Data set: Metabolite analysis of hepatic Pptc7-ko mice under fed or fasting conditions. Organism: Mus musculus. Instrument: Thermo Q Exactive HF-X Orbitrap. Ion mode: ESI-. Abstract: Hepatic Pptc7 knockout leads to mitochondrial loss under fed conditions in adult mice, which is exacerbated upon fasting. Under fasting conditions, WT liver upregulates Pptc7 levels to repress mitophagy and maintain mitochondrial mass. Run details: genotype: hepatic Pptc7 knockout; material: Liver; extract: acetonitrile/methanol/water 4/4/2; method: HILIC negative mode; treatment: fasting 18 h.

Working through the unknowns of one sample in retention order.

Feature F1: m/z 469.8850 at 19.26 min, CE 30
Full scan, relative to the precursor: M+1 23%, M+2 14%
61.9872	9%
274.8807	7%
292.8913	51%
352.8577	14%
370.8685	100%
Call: Reads as inorganic or metal-containing ion.

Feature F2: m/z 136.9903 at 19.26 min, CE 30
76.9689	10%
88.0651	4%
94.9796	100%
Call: Ion formula probably C3H5O4S-.
Assigned peaks: 76.9689 = CHO2S- (loss of C2H4O2); 94.9796 = CH3O3S- (loss of C2H2O)

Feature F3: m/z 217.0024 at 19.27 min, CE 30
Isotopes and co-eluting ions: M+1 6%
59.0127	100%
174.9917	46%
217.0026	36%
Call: Candidate ion formulas, none certain: C4H11O6P2- 0.24; C5H5N4O4S- 0.08. Mass differences fit C2H2O to 174.9917.
